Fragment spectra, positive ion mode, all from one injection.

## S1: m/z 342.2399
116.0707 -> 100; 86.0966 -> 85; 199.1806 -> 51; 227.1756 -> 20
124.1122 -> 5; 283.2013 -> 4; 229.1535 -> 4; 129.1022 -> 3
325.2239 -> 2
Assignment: Tentatively Ile-Ile-Pro, CCC(C)C(N)C(=O)NC(C(=O)N1CCCC1C(=O)O)C(C)CC or a related isomer (C17H31N3O4, [M+H]+). Estimated probability 0.52. Observed at 129 s.
Structure candidates for C17H31N3O4 [M+H]+, most likely first: Ile-Ile-Pro, CCC(C)C(N)C(=O)NC(C(=O)N1CCCC1C(=O)O)C(C)CC, p=25%; Ile-Leu-Pro, CCC(C)C(N)C(=O)NC(CC(C)C)C(=O)N1CCCC1C(=O)O, p=8%; Leu-Ile-Pro, CCC(C)C(NC(=O)C(N)CC(C)C)C(=O)N1CCCC1C(=O)O, p=5%; Leu-Leu-Pro, CC(C)CC(N)C(=O)NC(CC(C)C)C(=O)N1CCCC1C(=O)O, p=5%; something else, p=57%
Peak assignments: 86.0966: C5H12N+; 116.0707: C5H10NO2+; 124.1122: C8H14N+; 199.1806: C11H23N2O+; 227.1756: C12H23N2O2+; 229.1535: C11H21N2O3+; 283.2013: C15H27N2O3+ loss of C2H5NO

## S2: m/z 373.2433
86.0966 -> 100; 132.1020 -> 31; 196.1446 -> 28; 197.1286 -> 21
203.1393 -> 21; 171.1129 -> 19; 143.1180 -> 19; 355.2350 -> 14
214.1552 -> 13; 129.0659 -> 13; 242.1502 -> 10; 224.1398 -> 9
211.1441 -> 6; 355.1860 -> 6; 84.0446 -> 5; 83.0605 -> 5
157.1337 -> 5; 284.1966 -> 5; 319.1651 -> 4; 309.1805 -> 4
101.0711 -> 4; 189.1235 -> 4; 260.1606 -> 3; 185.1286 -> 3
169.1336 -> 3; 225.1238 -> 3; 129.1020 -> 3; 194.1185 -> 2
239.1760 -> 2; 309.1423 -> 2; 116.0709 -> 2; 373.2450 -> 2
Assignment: Tentatively Gln-Leu-Ile, CCC(C)C(NC(=O)C(CC(C)C)NC(=O)C(N)CCC(N)=O)C(=O)O or a related isomer (C17H32N4O5, [M+H]+). Estimated probability 0.52. Observed at 127 s.
Structure candidates for C17H32N4O5 [M+H]+, most likely first: Gln-Ile-Leu, CCC(C)C(NC(=O)C(N)CCC(N)=O)C(=O)NC(CC(C)C)C(=O)O, p=8%; Gln-Leu-Ile, CCC(C)C(NC(=O)C(CC(C)C)NC(=O)C(N)CCC(N)=O)C(=O)O, p=5%; Gln-Leu-Leu, CC(C)CC(NC(=O)C(CC(C)C)NC(=O)C(N)CCC(N)=O)C(=O)O, p=5%; something else, p=82%
Peak assignments: 83.0605: C4H7N2+; 84.0446: C4H6NO+; 86.0966: C5H12N+; 129.0659: C5H9N2O2+; 132.1020: C6H14NO2+; 143.1180: C7H15N2O+; 157.1337: C8H17N2O+; 171.1129: C8H15N2O2+; 196.1446: C10H18N3O+; 197.1286: C10H17N2O2+; 203.1393: C9H19N2O3+; 211.1441: C11H19N2O2+; 214.1552: C10H20N3O2+; 224.1398: C11H18N3O2+; 242.1502: C11H20N3O3+; 284.1966: C14H26N3O3+ loss of C3H7NO2; 355.2350: C17H31N4O4+ loss of H2O; 373.2450: precursor

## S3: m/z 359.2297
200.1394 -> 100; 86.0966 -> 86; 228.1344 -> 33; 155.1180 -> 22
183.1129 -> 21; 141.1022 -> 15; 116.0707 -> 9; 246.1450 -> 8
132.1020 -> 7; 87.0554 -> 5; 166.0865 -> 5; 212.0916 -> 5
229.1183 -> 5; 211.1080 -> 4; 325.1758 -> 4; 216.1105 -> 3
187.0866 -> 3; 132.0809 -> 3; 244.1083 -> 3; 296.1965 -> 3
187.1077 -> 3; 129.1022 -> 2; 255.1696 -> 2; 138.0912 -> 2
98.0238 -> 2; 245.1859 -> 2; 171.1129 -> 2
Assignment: Tentatively Asn-Leu-Ile, CCC(C)C(NC(=O)C(CC(C)C)NC(=O)C(N)CC(N)=O)C(=O)O or a related isomer (C16H30N4O5, [M+H]+). Estimated probability 0.52. Observed at 132 s.
Peak assignments: 86.0966: C5H12N+; 87.0554: C3H7N2O+; 116.0707: C5H10NO2+; 132.1020: C6H14NO2+; 141.1022: C7H13N2O+; 155.1180: C8H15N2O+; 166.0865: C9H12NO2+; 183.1129: C9H15N2O2+; 200.1394: C9H18N3O2+; 211.1080: C10H15N2O3+; 212.0916: C10H14NO4+; 228.1344: C10H18N3O3+; 229.1183: C10H17N2O4+; 246.1450: C10H20N3O4+

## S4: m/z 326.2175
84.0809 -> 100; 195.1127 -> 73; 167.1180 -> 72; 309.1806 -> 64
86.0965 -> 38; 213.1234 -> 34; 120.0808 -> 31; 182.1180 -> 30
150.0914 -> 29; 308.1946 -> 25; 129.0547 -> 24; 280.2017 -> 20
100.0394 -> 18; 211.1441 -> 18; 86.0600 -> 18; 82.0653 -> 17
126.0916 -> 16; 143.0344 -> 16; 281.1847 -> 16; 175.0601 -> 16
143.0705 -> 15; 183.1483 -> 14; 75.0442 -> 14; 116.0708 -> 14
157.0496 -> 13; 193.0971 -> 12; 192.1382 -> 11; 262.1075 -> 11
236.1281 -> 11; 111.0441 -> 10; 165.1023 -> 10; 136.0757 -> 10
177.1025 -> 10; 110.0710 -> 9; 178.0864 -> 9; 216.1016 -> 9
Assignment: By mass alone: 126.0916 C7H12NO+, 120.0808 C8H10N+, 116.0708 C5H10NO2+, 110.0710 C5H8N3+, 100.0394 C4H6NO2+, 86.0965 C5H12N+, 86.0600 C4H8NO+, 84.0809 C5H10N+, 82.0653 C5H8N+, 75.0442 C3H7O2+. Observed at 131 s.

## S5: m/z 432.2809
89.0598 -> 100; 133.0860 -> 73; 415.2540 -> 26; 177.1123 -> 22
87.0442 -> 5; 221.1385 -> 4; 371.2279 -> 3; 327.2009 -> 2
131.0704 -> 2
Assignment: [M+NH4]+ of C18H38O10, probably Nonaethylene glycol, OCCOCCOCCOCCOCCOCCOCCOCCOCCO. Estimated probability 0.88. Observed at 128 s.
Structure candidates for C18H38O10 [M+NH4]+, most likely first: Nonaethylene glycol, OCCOCCOCCOCCOCCOCCOCCOCCOCCO, p=88%; something else, p=12%
Peak assignments: 87.0442: C4H7O2+; 89.0598: C4H9O2+ (*CCOCCO); 133.0860: C6H13O3+ (*CCOCCOCCO); 177.1123: C8H17O4+ (*CCOCCOCCOCCO); 221.1385: C10H21O5+ (*CCOCCOCCOCCOCCO); 415.2540: C18H39O10+ loss of NH3

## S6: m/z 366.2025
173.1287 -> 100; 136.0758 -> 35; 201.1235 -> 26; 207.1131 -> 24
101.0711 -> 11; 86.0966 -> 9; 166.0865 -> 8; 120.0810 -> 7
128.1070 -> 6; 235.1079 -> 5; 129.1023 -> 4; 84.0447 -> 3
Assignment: Tentatively Thr-Val-Phe, CC(C)C(NC(=O)C(N)C(C)O)C(=O)NC(Cc1ccccc1)C(=O)O or a related isomer (C18H27N3O5, [M+H]+). Class: Polypeptides. Estimated probability 0.58. Observed at 126 s.
Structure candidates for C18H27N3O5 [M+H]+, most likely first: Thr-Val-Phe, CC(C)C(NC(=O)C(N)C(C)O)C(=O)NC(Cc1ccccc1)C(=O)O, p=58%; Val-Thr-Phe, CC(C)C(N)C(=O)NC(C(=O)NC(Cc1ccccc1)C(=O)O)C(C)O, p=3%; something else, p=39%
Peak assignments: 86.0966: C5H12N+; 101.0711: C4H9N2O+; 120.0810: C8H10N+; 128.1070: C7H14NO+; 129.1023: C6H13N2O+; 136.0758: C8H10NO+; 166.0865: C9H12NO2+; 173.1287: C8H17N2O2+; 201.1235: C9H17N2O3+; 207.1131: C11H15N2O2+; 235.1079: C12H15N2O3+

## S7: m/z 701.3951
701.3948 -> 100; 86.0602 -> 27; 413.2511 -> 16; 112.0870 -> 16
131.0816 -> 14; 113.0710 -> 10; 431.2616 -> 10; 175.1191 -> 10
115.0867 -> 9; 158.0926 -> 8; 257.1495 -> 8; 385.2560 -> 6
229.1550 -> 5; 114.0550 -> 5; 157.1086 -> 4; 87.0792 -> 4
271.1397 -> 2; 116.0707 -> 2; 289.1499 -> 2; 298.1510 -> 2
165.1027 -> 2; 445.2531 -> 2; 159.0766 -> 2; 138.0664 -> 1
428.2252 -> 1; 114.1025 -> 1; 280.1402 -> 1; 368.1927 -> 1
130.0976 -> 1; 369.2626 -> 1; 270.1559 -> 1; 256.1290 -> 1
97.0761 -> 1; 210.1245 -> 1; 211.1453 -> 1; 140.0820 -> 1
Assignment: By mass alone: 159.0766 C6H11N2O3+, 131.0816 C5H11N2O2+, 116.0707 C5H10NO2+, 115.0867 C5H11N2O+, 114.0550 C5H8NO2+, 113.0710 C5H9N2O+, 86.0602 C4H8NO+. Observed at 126 s.

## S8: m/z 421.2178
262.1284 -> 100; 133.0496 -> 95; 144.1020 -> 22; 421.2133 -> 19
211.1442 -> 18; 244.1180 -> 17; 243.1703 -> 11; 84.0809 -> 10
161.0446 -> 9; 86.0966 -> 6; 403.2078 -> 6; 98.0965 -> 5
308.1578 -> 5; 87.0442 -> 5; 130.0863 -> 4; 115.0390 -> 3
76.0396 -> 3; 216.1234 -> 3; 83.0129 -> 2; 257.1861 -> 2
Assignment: By mass alone: 98.0965 C6H12N+, 86.0966 C5H12N+, 84.0809 C5H10N+. Observed at 127 s.

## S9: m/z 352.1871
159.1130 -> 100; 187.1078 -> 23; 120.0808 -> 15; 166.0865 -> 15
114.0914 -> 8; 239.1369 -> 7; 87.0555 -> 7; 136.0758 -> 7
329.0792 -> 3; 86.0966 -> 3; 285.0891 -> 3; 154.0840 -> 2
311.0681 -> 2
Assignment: Ion C17H26N3O5+, likely [M+H]+ of C17H25N3O5; structure open. Estimated probability 0.99. Observed at 128 s.
Structure candidates for C17H25N3O5 [M+H]+, most likely first: Ser-Val-Phe, CC(C)C(NC(=O)C(N)CO)C(=O)NC(Cc1ccccc1)C(=O)O, p=24%; Val-Ser-Phe, CC(C)C(N)C(=O)NC(CO)C(=O)NC(Cc1ccccc1)C(=O)O, p=4%; something else, p=72%
Peak assignments: 87.0555: C3H7N2O+; 114.0914: C6H12NO+; 120.0808: C8H10N+; 136.0758: C8H10NO+; 159.1130: C7H15N2O2+; 166.0865: C9H12NO2+; 187.1078: C8H15N2O3+

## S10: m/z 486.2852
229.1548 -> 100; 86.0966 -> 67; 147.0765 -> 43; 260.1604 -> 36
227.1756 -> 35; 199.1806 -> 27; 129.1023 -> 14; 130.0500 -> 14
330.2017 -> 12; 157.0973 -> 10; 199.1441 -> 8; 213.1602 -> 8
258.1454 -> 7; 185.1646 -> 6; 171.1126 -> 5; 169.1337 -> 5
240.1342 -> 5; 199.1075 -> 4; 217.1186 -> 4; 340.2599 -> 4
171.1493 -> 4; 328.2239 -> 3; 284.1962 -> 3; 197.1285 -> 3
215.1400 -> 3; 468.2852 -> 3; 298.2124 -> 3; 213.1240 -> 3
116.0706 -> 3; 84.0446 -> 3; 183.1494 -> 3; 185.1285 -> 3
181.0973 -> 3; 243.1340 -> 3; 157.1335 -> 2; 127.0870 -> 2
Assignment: By mass alone: 147.0765 C5H11N2O3+, 130.0500 C5H8NO3+, 86.0966 C5H12N+. Observed at 132 s.

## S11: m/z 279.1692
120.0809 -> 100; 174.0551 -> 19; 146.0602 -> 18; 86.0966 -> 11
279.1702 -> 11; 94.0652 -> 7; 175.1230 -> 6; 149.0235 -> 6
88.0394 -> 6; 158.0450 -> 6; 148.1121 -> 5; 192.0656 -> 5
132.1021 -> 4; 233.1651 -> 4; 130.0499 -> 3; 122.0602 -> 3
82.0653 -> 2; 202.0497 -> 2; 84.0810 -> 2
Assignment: Ion C15H23N2O3+, likely [M+H]+ of C15H22N2O3; structure open. Class: Carboxylic acids and derivatives. Estimated probability 0.82. Observed at 125 s.
Peak assignments: 86.0966: C5H12N+; 88.0394: C3H6NO2+; 94.0652: C6H8N+; 120.0809: C8H10N+; 132.1021: C6H14NO2+; 146.0602: C9H8NO+; 148.1121: C10H14N+; 149.0235: C8H5O3+; 175.1230: C11H15N2+; 192.0656: C10H10NO3+ loss of C5H13N; 279.1702: precursor

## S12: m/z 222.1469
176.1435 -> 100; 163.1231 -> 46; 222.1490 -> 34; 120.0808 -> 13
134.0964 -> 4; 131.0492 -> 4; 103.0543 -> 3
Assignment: By mass alone: 163.1231 C10H15N2+. Observed at 124 s.

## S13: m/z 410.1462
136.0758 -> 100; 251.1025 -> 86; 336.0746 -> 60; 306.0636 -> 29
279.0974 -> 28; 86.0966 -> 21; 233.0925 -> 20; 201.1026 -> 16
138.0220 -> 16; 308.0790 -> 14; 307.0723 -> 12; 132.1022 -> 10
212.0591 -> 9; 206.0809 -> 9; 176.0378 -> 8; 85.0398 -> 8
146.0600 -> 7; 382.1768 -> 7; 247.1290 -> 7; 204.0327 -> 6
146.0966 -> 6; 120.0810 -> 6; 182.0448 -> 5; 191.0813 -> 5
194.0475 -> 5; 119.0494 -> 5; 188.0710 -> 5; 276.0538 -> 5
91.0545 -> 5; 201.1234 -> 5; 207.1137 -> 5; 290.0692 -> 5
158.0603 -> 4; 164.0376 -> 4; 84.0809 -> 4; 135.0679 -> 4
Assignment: Ranked ion formulas (unconfirmed): C20H20N5O5+ (97% of fragment height). By mass alone: 146.0966 C10H12N+, 132.1022 C6H14NO2+, 120.0810 C8H10N+, 86.0966 C5H12N+, 85.0398 C3H5N2O+. Observed at 128 s.

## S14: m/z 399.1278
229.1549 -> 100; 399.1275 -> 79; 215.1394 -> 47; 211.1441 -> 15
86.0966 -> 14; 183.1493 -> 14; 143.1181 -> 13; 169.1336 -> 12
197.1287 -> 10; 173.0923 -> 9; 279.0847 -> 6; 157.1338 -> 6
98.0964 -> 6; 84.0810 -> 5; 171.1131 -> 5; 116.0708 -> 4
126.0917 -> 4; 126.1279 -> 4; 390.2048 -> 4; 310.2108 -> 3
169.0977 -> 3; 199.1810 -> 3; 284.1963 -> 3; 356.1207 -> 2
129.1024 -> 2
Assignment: Ion formula C17H20N4NaO6+; adduct and structure open. Another ion of the same compound would help confirm this. Observed at 124 s.

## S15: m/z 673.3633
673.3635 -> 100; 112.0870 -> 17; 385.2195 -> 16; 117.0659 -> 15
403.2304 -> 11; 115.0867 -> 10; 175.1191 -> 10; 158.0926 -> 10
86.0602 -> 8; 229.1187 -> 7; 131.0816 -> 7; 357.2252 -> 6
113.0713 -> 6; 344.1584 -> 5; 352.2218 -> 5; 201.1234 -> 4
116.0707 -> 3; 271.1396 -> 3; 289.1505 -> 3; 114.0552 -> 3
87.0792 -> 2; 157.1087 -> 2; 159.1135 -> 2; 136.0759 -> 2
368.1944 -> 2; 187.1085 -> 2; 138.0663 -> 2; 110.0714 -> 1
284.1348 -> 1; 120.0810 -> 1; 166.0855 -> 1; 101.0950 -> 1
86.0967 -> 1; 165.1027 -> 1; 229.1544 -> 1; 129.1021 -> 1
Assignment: Ion C27H49N10O10+, likely [M+H]+ of C27H48N10O10; structure open. Estimated probability 0.82. Observed at 127 s.
Structure candidates for C27H48N10O10 [M+H]+, most likely first: Salinichelin C, CCC(=O)NC(CCCN(O)C(C)=O)C(=O)NC(CCCN=C(N)N)C(=O)N(O)CCCC1NC(=O)C(CCCN(O)C=O)NC1=O, p=23%; CCCC(=O)NC(CCCN(O)C=O)C(=O)NC(CCCNC(=N)N)C(=O)N(O)CCCC1NC(=O)C(CCCN(O)C=O)NC1=O (in silico), p=4%; something else, p=73%
Peak assignments: 86.0602: C4H8NO+; 86.0967: C5H12N+; 110.0714: C5H8N3+; 112.0870: C5H10N3+; 113.0713: C5H9N2O+; 114.0552: C5H8NO2+; 115.0867: C5H11N2O+; 116.0707: C5H10NO2+; 117.0659: C4H9N2O2+; 120.0810: C8H10N+; 131.0816: C5H11N2O2+; 136.0759: C8H10NO+; 138.0663: C6H8N3O+; 157.1087: C6H13N4O+; 158.0926: C6H12N3O2+; 159.1135: C7H15N2O2+; 165.1027: C9H13N2O+; 166.0855: C9H12NO2+; 175.1191: C6H15N4O2+; 187.1085: C8H15N2O3+; 201.1234: C9H17N2O3+; 673.3635: precursor

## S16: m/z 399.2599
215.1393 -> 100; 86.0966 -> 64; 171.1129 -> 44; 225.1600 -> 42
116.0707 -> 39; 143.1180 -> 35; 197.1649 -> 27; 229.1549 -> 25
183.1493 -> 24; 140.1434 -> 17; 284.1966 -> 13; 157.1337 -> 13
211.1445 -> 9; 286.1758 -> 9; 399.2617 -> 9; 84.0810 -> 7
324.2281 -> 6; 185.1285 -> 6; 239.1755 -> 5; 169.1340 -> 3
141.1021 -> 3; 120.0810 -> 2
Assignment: Ion C19H35N4O5+, likely [M+H]+ of C19H34N4O5; structure open. Estimated probability 0.83. Observed at 131 s.
Peak assignments: 84.0810: C5H10N+; 86.0966: C5H12N+; 116.0707: C5H10NO2+; 140.1434: C9H18N+; 143.1180: C7H15N2O+; 157.1337: C8H17N2O+; 171.1129: C8H15N2O2+; 183.1493: C10H19N2O+; 185.1285: C9H17N2O2+; 197.1649: C11H21N2O+; 211.1445: C11H19N2O2+; 215.1393: C10H19N2O3+; 225.1600: C12H21N2O2+; 229.1549: C11H21N2O3+; 239.1755: C13H23N2O2+; 284.1966: C14H26N3O3+; 286.1758: C13H24N3O4+; 324.2281: C17H30N3O3+ loss of C2H5NO2; 399.2617: precursor

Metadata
Source: Amycolatopsis
Acquired on: Q-Exactive
Study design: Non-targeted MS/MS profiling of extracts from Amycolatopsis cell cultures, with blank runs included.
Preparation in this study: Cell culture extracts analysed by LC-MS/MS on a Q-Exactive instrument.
Material: cell culture extract
Method: Q-Exactive LC-MS/MS
Project: Amycolatopsis Extracts
Keywords: Amycolatopsis, LC-MS/MS, extracts
Repository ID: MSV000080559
